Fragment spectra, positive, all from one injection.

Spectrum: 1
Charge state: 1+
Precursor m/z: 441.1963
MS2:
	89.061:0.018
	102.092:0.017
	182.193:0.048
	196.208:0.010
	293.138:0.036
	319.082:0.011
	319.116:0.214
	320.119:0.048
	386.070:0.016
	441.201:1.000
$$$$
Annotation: Tentative composition C23H26N6NaO2+. This ion alone may not settle the call. Retention time: 2.5 min.
Peak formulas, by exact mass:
  m/z 441.201 precursor
  m/z 102.092 C5H12NO+

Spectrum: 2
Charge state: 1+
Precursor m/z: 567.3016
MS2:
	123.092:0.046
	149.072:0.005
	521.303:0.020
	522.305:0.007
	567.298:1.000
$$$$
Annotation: Composition C24H48NaO13+; not identified further. This ion alone may not settle the call. Retention time: 3.1 min.

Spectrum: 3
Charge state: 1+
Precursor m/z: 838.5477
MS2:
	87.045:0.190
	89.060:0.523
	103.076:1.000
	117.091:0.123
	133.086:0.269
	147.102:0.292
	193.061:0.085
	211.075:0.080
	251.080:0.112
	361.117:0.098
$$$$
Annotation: C38H80NO18+; most likely C38H76O18 as [M+NH4]+. No structure assigned. Retention time: 4.2 min.
Chance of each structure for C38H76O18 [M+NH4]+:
  C=CCOCCOCCOCCOCCOCCOCCOCCOCCOCCOCCOCCOCCOCCOCCOCCOCCOCCOC 32%
  C=COCCCOCCOCCOCCOCCOCCOCCOCCOCCOCCOCCOCCOCCOCCOCCOCCOCCOC 5%
  not listed 63%
Peak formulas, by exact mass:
  m/z 211.075 C14H11O2+
  m/z 147.102 C7H15O3+
  m/z 117.091 C6H13O2+
  m/z 103.076 C5H11O2+
  m/z 89.060 C4H9O2+
  m/z 87.045 C4H7O2+

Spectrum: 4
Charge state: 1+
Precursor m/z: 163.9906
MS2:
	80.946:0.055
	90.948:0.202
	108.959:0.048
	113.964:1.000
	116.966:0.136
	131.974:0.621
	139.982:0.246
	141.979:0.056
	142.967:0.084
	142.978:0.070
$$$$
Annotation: Likely inorganic or metal-containing ion. Retention time: 11.3 min.

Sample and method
Sample origin: Homo sapiens
Acquired on: Q Exactive
Study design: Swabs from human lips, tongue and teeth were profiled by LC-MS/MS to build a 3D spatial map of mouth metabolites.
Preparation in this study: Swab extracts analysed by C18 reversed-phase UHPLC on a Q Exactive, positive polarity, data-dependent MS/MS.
Material: mouth swab
Method: C18 RP-UHPLC, Q Exactive, positive mode
Dataset: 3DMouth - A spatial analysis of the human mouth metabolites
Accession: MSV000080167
